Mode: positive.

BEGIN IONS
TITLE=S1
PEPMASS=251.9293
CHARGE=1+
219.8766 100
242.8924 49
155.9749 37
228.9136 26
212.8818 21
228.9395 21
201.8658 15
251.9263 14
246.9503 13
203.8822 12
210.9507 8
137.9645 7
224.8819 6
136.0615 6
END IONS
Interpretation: Reads as inorganic or metal-containing ion. Estimated probability 0.80. Eluted at 33 s.

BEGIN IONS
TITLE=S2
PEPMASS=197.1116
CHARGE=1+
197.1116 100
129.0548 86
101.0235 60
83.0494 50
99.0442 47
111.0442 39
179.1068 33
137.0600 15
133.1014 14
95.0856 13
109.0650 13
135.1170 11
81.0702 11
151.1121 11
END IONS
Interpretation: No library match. Formula: undetermined. Small ions: 135.1170 C10H15+, 133.1014 C10H13+, 95.0856 C7H11+, 81.0702 C6H9+. Eluted at 43 s.

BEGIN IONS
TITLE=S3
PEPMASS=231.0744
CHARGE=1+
231.0732 100 C10H12N2NaO3+ precursor
149.1326 21
83.0859 8 C6H11+
81.0703 8 C6H9+
111.0444 7 C6H7O2+
185.0966 6
213.0922 6
95.0859 5 C7H11+
167.1441 5
97.1013 5
154.0501 5 C7H8NO3+
131.0859 5
107.0857 4 C8H11+
113.0600 4 C6H9O2+
END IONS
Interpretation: Composition C10H12N2NaO3+; not identified further. Another ion of the same compound would help confirm this. Estimated probability 0.95. Eluted at 99 s.

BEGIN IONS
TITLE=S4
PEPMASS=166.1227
166.1228 100 C10H16NO+ precursor
134.0965 58 C9H12N+
148.1122 40 C10H14N+
104.0788 10
142.9673 10
124.0759 7 C7H10NO+
117.0700 6 C9H9+
108.0808 5 C7H10N+
110.0602 5 C6H8NO+
90.0632 4
107.0856 3 C8H11+
103.0755 3
102.0222 3
119.0854 3 C9H11+
END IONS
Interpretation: Composition C10H16NO+; not identified further. Likely class: Benzene and substituted derivatives. A better scan would help confirm this. Estimated probability 0.95. Eluted at 127 s.

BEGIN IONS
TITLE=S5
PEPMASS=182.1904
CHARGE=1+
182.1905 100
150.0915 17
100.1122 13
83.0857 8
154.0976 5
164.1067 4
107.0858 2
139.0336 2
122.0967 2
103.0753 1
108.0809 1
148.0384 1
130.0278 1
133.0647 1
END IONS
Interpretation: Composition C12H24N+; not identified further. Eluted at 136 s.

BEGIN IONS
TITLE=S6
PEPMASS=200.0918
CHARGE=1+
99.0442 100 C5H7O2+
141.0547 36 C7H9O3+
128.9508 26
146.9615 23
140.0707 12
158.9615 10
135.9455 8
123.0442 8 C7H7O2+
153.9561 8
88.9685 6
125.9611 4
176.9701 4
95.0492 3
END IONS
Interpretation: Tentative composition C9H14NO4+. Another ion of the same compound would help confirm this. Estimated probability 0.85. Eluted at 142 s.

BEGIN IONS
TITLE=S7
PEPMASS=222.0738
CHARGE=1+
163.0368 100 C7H8NaO3+
190.0864 8
222.0747 7 C9H13NNaO4+ precursor
163.0744 5
END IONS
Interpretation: Tentative composition C9H13NNaO4+. Estimated probability 0.67. Eluted at 147 s.

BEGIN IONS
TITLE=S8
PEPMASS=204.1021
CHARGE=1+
204.1021 100 C12H14NO2+ precursor
144.0809 17 C10H10N+
118.0652 14 C8H8N+
139.9823 2
END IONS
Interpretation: C12H14NO2+; most likely C12H13NO2 as [M+H]+. No structure assigned. Estimated probability 0.89. Eluted at 162 s.

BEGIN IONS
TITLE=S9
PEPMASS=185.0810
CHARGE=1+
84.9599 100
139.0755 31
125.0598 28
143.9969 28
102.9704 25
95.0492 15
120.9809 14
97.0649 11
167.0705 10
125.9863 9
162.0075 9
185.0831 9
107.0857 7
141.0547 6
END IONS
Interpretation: C9H13O4+; most likely C9H12O4 as [M+H]+. No structure assigned. Some main peaks are unassigned, so the spectrum may be mixed. Eluted at 165 s.

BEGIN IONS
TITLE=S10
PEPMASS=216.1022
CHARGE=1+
121.0649 100 C8H9O+
96.0445 90 C5H6NO+
216.1019 18 C13H14NO2+ precursor
157.0261 8
110.0602 4 C6H8NO+
107.0492 4
END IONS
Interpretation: C13H14NO2+; most likely C13H13NO2 as [M+H]+. No structure assigned. Estimated probability 0.80. Eluted at 173 s.

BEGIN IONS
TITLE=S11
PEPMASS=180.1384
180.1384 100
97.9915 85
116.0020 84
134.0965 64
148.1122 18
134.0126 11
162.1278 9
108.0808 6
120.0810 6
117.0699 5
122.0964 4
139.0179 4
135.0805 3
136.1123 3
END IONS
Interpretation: Composition C11H18NO+; not identified further. A better scan would help confirm this. Eluted at 174 s.

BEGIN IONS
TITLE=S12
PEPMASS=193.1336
193.1337 100 C11H17N2O+ precursor
94.0652 45 C6H8N+
135.0916 37 C8H11N2+
107.9598 7
175.0751 3
151.0867 3 C8H11N2O+
147.0808 3 C10H11O+
152.1066 2 C9H14NO+
155.9744 2
125.9641 2
133.1013 2 C10H13+
147.1173 2
105.0700 2 C8H9+
81.0701 2
END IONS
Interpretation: C11H17N2O+; most likely C11H16N2O as [M+H]+. No structure assigned. Estimated probability 0.80. Eluted at 181 s.
Candidates for C11H16N2O [M+H]+, with the chance of each: 4-(2,4,6-trimethylpyrimidin-5-yl)butan-2-one, CC(=O)CCc1c(C)nc(C)nc1C, p=0.18; 2,3,5-trimethyl-6-(prop-2-enoxymethyl)pyrazine, C=CCOCc1nc(C)c(C)nc1C, p=0.06; not listed, p=0.76

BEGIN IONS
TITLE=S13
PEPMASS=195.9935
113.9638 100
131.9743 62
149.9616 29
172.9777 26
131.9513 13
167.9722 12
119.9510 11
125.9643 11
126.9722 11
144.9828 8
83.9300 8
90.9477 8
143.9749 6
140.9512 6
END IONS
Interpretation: Reads as inorganic or metal-containing ion. Estimated probability 0.80. Eluted at 184 s.

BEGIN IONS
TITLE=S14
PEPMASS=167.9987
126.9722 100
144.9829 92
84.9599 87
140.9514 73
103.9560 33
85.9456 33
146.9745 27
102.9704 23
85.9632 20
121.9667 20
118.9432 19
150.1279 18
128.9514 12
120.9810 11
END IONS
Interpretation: Reads as inorganic or metal-containing ion. Estimated probability 0.80. Eluted at 185 s.

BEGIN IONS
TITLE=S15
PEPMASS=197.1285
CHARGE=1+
197.1295 100 C10H17N2O2+ precursor
169.1339 19 C9H17N2O+
179.1066 16
113.9639 15
131.9743 11
98.0602 10 C5H8NO+
173.9775 9
124.1123 8 C8H14N+
137.0600 8 C8H9O2+
150.9614 8
151.0757 7 C9H11O2+
109.0649 7 C7H9O+
114.9652 7
107.0858 7 C8H11+
END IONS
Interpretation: Tentative composition C10H17N2O2+. A better scan would help confirm this. Estimated probability 0.80. Eluted at 186 s.

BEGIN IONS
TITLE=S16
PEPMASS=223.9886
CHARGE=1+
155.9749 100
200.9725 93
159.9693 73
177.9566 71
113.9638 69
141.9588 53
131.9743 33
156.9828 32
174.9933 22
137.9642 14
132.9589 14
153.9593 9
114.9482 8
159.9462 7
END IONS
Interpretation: Reads as inorganic or metal-containing ion. Estimated probability 0.80. Eluted at 187 s.

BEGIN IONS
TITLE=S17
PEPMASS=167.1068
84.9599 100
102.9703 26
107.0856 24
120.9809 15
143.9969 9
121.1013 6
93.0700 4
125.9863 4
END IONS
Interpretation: Tentative composition C10H15O2+. Some main peaks are unassigned, so the spectrum may be mixed. Eluted at 196 s.

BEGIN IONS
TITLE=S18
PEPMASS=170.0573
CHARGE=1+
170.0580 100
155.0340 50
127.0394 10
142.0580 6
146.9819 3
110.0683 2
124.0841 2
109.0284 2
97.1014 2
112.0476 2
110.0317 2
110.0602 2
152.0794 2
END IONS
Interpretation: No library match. Formula: undetermined. Small ions: 155.0340 C7H7O4+, 127.0394 C6H7O3+. Eluted at 210 s.

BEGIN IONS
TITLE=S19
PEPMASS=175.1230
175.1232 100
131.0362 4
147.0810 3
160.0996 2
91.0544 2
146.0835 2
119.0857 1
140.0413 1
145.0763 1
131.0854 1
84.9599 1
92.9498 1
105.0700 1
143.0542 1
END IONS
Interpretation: Composition C11H15N2+; not identified further. A better scan would help confirm this. Eluted at 216 s.

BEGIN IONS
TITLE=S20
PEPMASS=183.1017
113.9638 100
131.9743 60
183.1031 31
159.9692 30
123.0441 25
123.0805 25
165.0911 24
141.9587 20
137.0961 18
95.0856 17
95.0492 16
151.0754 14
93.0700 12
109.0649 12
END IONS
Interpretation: C10H15O3+; most likely C10H14O3 as [M+H]+. No structure assigned. Eluted at 226 s.

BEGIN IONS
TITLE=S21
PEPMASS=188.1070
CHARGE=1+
188.1072 100 C12H14NO+ precursor
147.0806 28 C10H11O+
170.0967 13 C12H12N+
153.0912 12
135.0804 7 C9H11O+
171.1019 4
111.0807 4 C7H11O+
170.1175 3
156.0810 3 C11H10N+
107.0856 3 C8H11+
93.0700 2 C7H9+
125.0960 2
84.9600 2
145.0336 2
END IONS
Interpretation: Tentative composition C12H14NO+. Estimated probability 0.84. Eluted at 228 s.

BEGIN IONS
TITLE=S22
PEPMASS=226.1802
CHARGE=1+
168.1385 100 C10H18NO+
93.0700 31 C7H9+
226.1804 22 C13H24NO2+ precursor
133.1013 21 C10H13+
162.0075 18
107.0856 14 C8H11+
125.0962 11 C8H13O+
84.9599 10
151.1118 8 C10H15O+
143.9969 6
161.9699 5
208.1696 4 C13H22NO+
150.1278 4
109.1014 3
END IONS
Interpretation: C13H24NO2+; most likely C13H23NO2 as [M+H]+. No structure assigned. Estimated probability 0.77. Eluted at 229 s.

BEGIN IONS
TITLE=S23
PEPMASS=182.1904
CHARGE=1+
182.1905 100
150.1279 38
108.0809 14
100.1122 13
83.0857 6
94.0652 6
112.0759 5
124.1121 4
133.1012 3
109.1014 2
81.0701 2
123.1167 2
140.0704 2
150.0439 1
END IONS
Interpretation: C12H24N+; most likely C12H23N as [M+H]+. No structure assigned. Eluted at 236 s.

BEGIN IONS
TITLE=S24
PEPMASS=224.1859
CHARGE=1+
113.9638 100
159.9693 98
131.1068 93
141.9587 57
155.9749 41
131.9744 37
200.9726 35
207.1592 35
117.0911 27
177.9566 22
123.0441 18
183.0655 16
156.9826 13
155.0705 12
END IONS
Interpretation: C10H26NO4+; most likely C10H22O4 as [M+NH4]+. No structure assigned. Some main peaks are unassigned, so the spectrum may be mixed. Eluted at 270 s.

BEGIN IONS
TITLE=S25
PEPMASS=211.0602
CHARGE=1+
211.0600 100 C10H11O5+ precursor
179.0340 55 C9H7O4+
151.1119 17
151.0755 16
165.0915 16
193.0852 16
169.0492 15 C8H9O4+
193.1223 15
95.0856 14 C7H11+
123.0806 12 C8H11O+
147.1172 12
107.0857 12
93.0698 11 C7H9+
95.0492 11 C6H7O+
END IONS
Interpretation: C10H11O5+; most likely C10H10O5 as [M+H]+. No structure assigned. Estimated probability 0.72. Eluted at 271 s.

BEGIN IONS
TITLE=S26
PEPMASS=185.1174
121.1013 100 C9H13+
84.9599 93
107.0856 91 C8H11+
139.1118 77 C9H15O+
167.1068 37 C10H15O2+
143.9969 24
102.9704 21
149.0962 21 C10H13O+
185.1182 15 C10H17O3+ precursor
95.0856 15 C7H11+
93.0700 14 C7H9+
162.0076 12
120.9810 12
125.0598 12 C7H9O2+
END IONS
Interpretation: C10H17O3+; most likely C10H16O3 as [M+H]+. No structure assigned. Estimated probability 0.75. Eluted at 274 s.

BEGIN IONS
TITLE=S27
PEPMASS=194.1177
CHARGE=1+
194.1176 100 C11H16NO2+ precursor
135.0441 51 C8H7O2+
110.0601 35 C6H8NO+
85.1013 4 C6H13+
107.0492 4 C7H7O+
130.0464 4
162.0550 3
111.9684 2
176.1438 2
END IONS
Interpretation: C11H16NO2+; most likely C11H15NO2 as [M+H]+. No structure assigned. Estimated probability 0.90. Eluted at 275 s.
Candidates for C11H15NO2 [M+H]+, with the chance of each: 2-phenyl-2-(propylamino)acetic acid, CCCNC(C(=O)O)c1ccccc1, p=0.10; not listed, p=0.90

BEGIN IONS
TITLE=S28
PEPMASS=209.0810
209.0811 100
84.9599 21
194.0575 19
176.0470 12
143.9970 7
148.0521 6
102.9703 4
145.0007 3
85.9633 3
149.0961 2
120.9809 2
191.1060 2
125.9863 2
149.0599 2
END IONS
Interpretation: C11H13O4+; most likely C11H12O4 as [M+H]+. No structure assigned. Eluted at 277 s.

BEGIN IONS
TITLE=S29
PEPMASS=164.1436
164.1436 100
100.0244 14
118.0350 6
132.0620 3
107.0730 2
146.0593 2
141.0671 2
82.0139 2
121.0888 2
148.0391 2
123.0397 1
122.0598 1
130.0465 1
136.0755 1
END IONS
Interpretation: Tentative composition C11H18N+. Another ion of the same compound would help confirm this. Eluted at 279 s.

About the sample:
Source given for the study: environmental samples
Acquired on: Q Exactive
Material: aerosol filter extract
Study: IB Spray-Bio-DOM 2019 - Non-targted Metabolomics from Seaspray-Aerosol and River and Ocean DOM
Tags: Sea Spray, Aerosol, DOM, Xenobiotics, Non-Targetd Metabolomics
